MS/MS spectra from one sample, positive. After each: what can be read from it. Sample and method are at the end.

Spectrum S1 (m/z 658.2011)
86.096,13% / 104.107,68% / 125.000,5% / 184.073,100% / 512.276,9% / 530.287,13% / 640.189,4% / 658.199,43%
By mass alone: 104.107 C5H14NO+, 86.096 C5H12N+. Possible markers: 104.107 (choline). tR 473 s.

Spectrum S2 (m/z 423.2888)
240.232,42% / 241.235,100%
Composition C20H43N2O5S+; not identified further. tR 478 s.

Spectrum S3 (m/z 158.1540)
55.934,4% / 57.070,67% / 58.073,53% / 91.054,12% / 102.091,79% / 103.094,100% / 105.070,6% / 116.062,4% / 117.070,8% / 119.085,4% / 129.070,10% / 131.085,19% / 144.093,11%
C9H20NO+; most likely C9H19NO as [M+H]+. No structure assigned. Some main peaks are unassigned, so the spectrum may be mixed. tR 477 s.

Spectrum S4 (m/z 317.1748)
81.070,13% <C6H9+> / 107.085,12% <C8H11+> / 119.085,17% <C9H11+> / 121.101,12% <C9H13+> / 135.080,12% <C9H11O+> / 145.101,16% <C11H13+> / 157.101,15% <C12H13+> / 159.117,15% <C12H15+> / 161.096,19% <C11H13O+> / 163.075,11% <C10H11O2+> / 171.117,12% <C13H15+> / 173.096,14% <C12H13O+> / 183.117,17% <C14H15+> / 187.111,13% <C13H15O+> / 197.132,16% <C15H17+> / 201.091,14% <C13H13O2+> / 211.112,16% <C15H15O+> / 211.148,13% <C16H19+> / 215.106,13% <C14H15O2+> / 215.143,11% <C15H19O+> / 225.127,16% <C16H17O+ loss of C3H8O3> / 229.122,15% <C15H17O2+ loss of C4H8O2> / 229.133,13% / 239.106,13% <C16H15O2+ loss of C3H10O2> / 239.143,15% <C17H19O+ loss of C2H6O3> / 243.138,17% <C16H19O2+ loss of C3H6O2> / 257.117,12% <C16H17O3+ loss of C3H8O> / 257.128,89% / 257.153,29% <C17H21O2+ loss of C2H4O2> / 271.133,14% <C17H19O3+ loss of C2H6O> / 271.169,26% <C18H23O2+ loss of CH2O2> / 285.123,15% / 285.149,11% <C18H21O3+ loss of CH4O> / 299.128,16% / 299.164,33% <C19H23O3+ loss of H2O> / 317.175,100% <C19H25O4+ precursor>
Composition C19H25O4+; not identified further. Estimated probability 1.00. tR 482 s.

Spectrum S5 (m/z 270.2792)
57.070,10% <C4H9+> / 69.070,1% <C5H9+> / 70.065,3% <C4H8N+> / 71.085,7% <C5H11+> / 85.101,4% <C6H13+> / 88.075,19% <C4H10NO+> / 107.085,1% <C8H11+> / 141.069,1% / 143.085,1% / 155.085,1% / 157.102,1% / 168.081,2% / 169.101,1% / 183.117,1% / 211.111,1% / 224.143,4% / 225.127,1% / 242.154,4% / 252.102,4% / 270.279,100% <C17H36NO+ precursor>
[M+H]+ of C17H35NO; a weak lead is 4-tridecylmorpholine, CCCCCCCCCCCCCN1CCOCC1 or something close to it. Estimated probability 0.60. tR 478 s.
Chance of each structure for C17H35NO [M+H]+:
4-tridecylmorpholine, CCCCCCCCCCCCCN1CCOCC1: 60%
4-(11-methyldodecyl)morpholine, CC(C)CCCCCCCCCCN1CCOCC1: 3%
none of these: 37%

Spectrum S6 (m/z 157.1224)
55.054,1% <C4H7+> / 57.070,16% <C4H9+> / 67.054,1% <C5H7+ loss of C4H10O2> / 69.070,3% <C5H9+ loss of C4H8O2> / 73.028,3% <C3H5O2+ loss of C6H12> / 79.054,1% <C6H7+ loss of C3H10O2> / 85.101,23% <C6H13+ loss of C3H4O2> / 95.085,6% <C7H11+ loss of C2H6O2> / 97.065,3% <C6H9O+ loss of C3H8O> / 113.096,7% <C7H13O+ loss of C2H4O> / 128.062,3% / 129.070,7% / 141.070,5% / 142.078,21% / 157.122,100% <C9H17O2+ precursor>
Best ion formula, uncertain: C9H17O2+. Estimated probability 0.85. tR 468 s.
Chance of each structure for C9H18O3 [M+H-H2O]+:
2-hydroxyethyl heptanoate, CCCCCCC(=O)OCCO: 18%
none of these: 82%

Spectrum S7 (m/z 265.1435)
57.070,23% <C4H9+> / 81.070,6% <C6H9+> / 93.070,5% <C7H9+> / 95.085,6% <C7H11+> / 97.065,4% <C6H9O+> / 105.070,5% <C8H9+> / 107.085,7% <C8H11+> / 109.065,5% <C7H9O+> / 109.101,5% <C8H13+> / 119.085,10% <C9H11+> / 121.065,7% <C8H9O+> / 121.101,6% <C9H13+> / 123.080,9% <C8H11O+> / 133.101,6% <C10H13+> / 137.096,5% <C9H13O+> / 147.080,5% <C10H11O+> / 147.117,6% <C11H15+> / 151.075,6% <C9H11O2+> / 161.096,5% <C11H13O+> / 161.132,5% <C12H17+> / 165.091,15% <C10H13O2+> / 165.127,9% <C11H17O+> / 175.075,4% <C11H11O2+ loss of C4H10O2> / 189.091,4% <C12H13O2+ loss of C3H8O2> / 189.127,10% <C13H17O+ loss of C2H4O3> / 193.086,7% <C11H13O3+ loss of C4H8O> / 203.143,4% <C14H19O+ loss of CH2O3> / 207.101,5% <C12H15O3+ loss of C3H6O> / 207.117,4% / 207.138,57% <C13H19O2+ loss of C2H2O2> / 211.096,8% <C11H15O4+ loss of C4H6> / 221.132,4% / 221.153,6% <C14H21O2+ loss of CO2> / 231.138,6% / 235.133,4% <C14H19O3+ loss of CH2O> / 249.148,100%
Composition C15H21O4+; not identified further. Estimated probability 1.00. tR 471 s.

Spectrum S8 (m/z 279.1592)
67.054,14% <C5H7+> / 81.069,25% <C6H9+> / 93.070,17% <C7H9+> / 95.085,29% <C7H11+> / 97.064,17% <C6H9O+> / 105.070,16% <C8H9+> / 107.085,22% <C8H11+> / 109.064,14% <C7H9O+> / 109.101,18% <C8H13+> / 111.044,26% <C6H7O2+> / 119.085,20% <C9H11+> / 121.101,14% <C9H13+> / 123.080,14% <C8H11O+> / 125.059,15% <C7H9O2+> / 131.085,19% <C10H11+> / 133.101,17% <C10H13+> / 135.116,14% <C10H15+> / 145.101,23% <C11H13+> / 149.096,17% <C10H13O+> / 159.080,15% <C11H11O+> / 159.116,19% <C12H15+> / 163.075,13% <C10H11O2+> / 165.091,13% <C10H13O2+> / 173.096,18% <C12H13O+> / 177.091,19% <C11H13O2+> / 187.111,14% <C13H15O+ loss of C3H8O3> / 195.137,16% <C12H19O2+ loss of C4H4O2> / 201.046,31% / 201.127,14% <C14H17O+ loss of C2H6O3> / 219.056,49% / 219.101,19% <C13H15O3+ loss of C3H8O> / 219.137,21% <C14H19O2+ loss of C2H4O2> / 233.153,25% <C15H21O2+ loss of CH2O2> / 251.164,43% <C15H23O3+ loss of CO> / 261.148,30% <C16H21O3+ loss of H2O> / 279.158,100% <C16H23O4+ precursor>
Composition C16H23O4+; not identified further. Estimated probability 1.00. tR 480 s.

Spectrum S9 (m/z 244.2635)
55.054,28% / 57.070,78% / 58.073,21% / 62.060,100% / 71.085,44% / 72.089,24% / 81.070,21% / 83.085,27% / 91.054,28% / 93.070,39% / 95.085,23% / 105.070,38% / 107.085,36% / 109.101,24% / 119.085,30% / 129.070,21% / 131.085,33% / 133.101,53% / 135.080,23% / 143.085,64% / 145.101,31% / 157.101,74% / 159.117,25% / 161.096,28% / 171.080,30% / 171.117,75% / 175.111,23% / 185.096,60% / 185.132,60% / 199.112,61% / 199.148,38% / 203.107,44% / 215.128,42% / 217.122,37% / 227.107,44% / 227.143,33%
C15H34NO+; most likely C15H33NO as [M+H]+. No structure assigned. Some main peaks are unassigned, so the spectrum may be mixed. tR 464 s.

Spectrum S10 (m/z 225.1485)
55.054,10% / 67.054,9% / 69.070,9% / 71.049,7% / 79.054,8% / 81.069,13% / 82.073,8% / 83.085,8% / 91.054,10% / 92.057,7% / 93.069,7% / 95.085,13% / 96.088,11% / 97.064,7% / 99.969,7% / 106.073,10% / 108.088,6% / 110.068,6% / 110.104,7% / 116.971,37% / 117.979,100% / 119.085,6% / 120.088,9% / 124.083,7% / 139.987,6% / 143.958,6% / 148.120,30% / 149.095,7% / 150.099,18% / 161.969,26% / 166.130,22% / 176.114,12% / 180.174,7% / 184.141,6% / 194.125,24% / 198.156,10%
C13H21O3+; most likely C13H20O3 as [M+H]+. No structure assigned. Some main peaks are unassigned, so the spectrum may be mixed. tR 471 s.

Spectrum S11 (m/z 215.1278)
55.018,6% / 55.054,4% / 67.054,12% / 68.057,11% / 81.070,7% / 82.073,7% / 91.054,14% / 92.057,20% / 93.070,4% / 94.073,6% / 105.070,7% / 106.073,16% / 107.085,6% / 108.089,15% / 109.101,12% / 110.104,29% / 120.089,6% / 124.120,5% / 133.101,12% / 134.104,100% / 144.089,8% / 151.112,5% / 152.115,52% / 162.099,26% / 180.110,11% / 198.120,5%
C11H19O4+; most likely C11H18O4 as [M+H]+. No structure assigned. Some main peaks are unassigned, so the spectrum may be mixed. tR 466 s.

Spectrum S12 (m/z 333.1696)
93.069,14% <C7H9+> / 95.085,13% <C7H11+> / 107.085,18% <C8H11+> / 111.043,22% <C6H7O2+> / 119.085,14% <C9H11+> / 121.101,14% <C9H13+> / 123.080,18% <C8H11O+> / 133.101,14% <C10H13+> / 135.080,17% <C9H11O+> / 145.100,17% <C11H13+> / 157.100,21% <C12H13+> / 159.116,18% <C12H15+> / 171.116,18% <C13H15+> / 173.095,14% <C12H13O+> / 185.132,14% <C14H17+> / 187.111,14% <C13H15O+> / 199.111,18% <C14H15O+> / 206.125,14% / 213.126,24% <C15H17O+> / 224.135,13% / 227.106,16% <C15H15O2+> / 227.142,23% <C16H19O+> / 234.120,17% / 241.121,16% <C16H17O2+ loss of C3H8O3> / 245.152,15% <C16H21O2+ loss of C3H4O3> / 252.130,50% / 255.137,23% <C17H19O2+ loss of C2H6O3> / 259.132,20% <C16H19O3+ loss of C3H6O2> / 269.152,16% <C18H21O2+ loss of CH2O2 + H2O> / 273.111,15% / 273.147,32% <C17H21O3+ loss of C2H4O2> / 287.163,28% <C18H23O3+ loss of CH2O2> / 301.142,23% / 315.157,39% / 315.194,19% / 333.168,100% <C19H25O5+ precursor>
Composition C19H25O5+; not identified further. Estimated probability 1.00. tR 481 s.

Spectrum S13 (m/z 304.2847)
58.065,13% <C3H8N+> / 60.044,3% <C2H6NO+> / 67.054,4% <C5H7+> / 71.085,14% <C5H11+> / 74.060,21% <C3H8NO+> / 81.070,11% <C6H9+> / 85.101,8% <C6H13+> / 86.060,4% <C4H8NO+> / 93.070,3% <C7H9+> / 95.085,14% <C7H11+> / 97.065,3% <C6H9O+> / 107.085,6% <C8H11+> / 109.065,3% <C7H9O+> / 109.101,5% <C8H13+> / 111.080,3% <C7H11O+> / 118.086,5% <C5H12NO2+> / 122.081,56% <C4H12NO3+> / 125.060,9% / 131.085,5% / 139.075,6% / 147.117,4% <C11H15+> / 149.132,6% <C11H17+> / 163.148,3% <C12H19+> / 173.132,34% / 175.148,3% / 191.143,35% / 209.153,11% / 219.138,7% / 223.169,34% / 237.148,8% / 245.117,3% / 251.164,3% / 256.264,5% <C16H34NO+ loss of CH4O2> / 269.175,5% / 287.164,3% / 304.285,100% <C17H38NO3+ precursor>
Best ion formula, uncertain: C17H38NO3+. Estimated probability 0.67. tR 470 s.
Chance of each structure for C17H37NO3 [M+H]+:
N,N-bis(2-hydroxyethyl)tridecan-1-amine oxide, CCCCCCCCCCCCC[N+]([O-])(CCO)CCO: 48%
none of these: 52%

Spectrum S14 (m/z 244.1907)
55.054,17% <C4H7+> / 57.070,16% <C4H9+> / 67.054,14% <C5H7+> / 69.070,28% <C5H9+> / 81.070,22% <C6H9+> / 83.085,32% <C6H11+> / 84.089,12% / 93.070,26% <C7H9+> / 95.085,13% <C7H11+> / 97.065,15% <C6H9O+> / 97.101,8% <C7H13+> / 107.085,22% <C8H11+> / 109.101,8% <C8H13+> / 111.080,11% <C7H11O+> / 121.101,12% <C9H13+> / 131.085,8% <C10H11+> / 133.101,8% <C10H13+> / 143.085,14% / 145.101,8% <C11H13+ loss of C2H13NO3> / 149.132,47% <C11H17+ loss of C2H9NO3> / 150.136,40% / 157.101,18% / 159.117,11% <C12H15+ loss of CH11NO3> / 167.143,24% <C11H19O+ loss of C2H7NO2> / 167.162,21% / 168.146,20% / 171.080,8% / 171.117,15% / 185.096,17% / 185.132,16% / 199.112,14% / 199.148,9% / 203.107,8% / 212.165,10% <C12H22NO2+ loss of CH4O> / 213.168,100% / 227.107,8%
C13H26NO3+; most likely C13H25NO3 as [M+H]+. No structure assigned. Likely class: Fatty Acyls. A better scan would help confirm this. Estimated probability 0.93. tR 475 s.

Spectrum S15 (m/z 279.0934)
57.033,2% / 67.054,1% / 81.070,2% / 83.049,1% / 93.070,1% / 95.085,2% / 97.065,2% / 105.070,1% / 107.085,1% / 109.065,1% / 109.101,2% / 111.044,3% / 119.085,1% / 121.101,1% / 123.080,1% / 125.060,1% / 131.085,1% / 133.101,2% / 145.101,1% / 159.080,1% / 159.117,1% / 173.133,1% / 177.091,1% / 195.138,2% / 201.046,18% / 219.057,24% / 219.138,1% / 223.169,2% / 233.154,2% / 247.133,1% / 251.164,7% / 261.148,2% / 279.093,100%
Best ion formula, uncertain: C18H16OP+. tR 478 s.

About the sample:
MS platform: Orbitrap Fusion Lumos
Preparation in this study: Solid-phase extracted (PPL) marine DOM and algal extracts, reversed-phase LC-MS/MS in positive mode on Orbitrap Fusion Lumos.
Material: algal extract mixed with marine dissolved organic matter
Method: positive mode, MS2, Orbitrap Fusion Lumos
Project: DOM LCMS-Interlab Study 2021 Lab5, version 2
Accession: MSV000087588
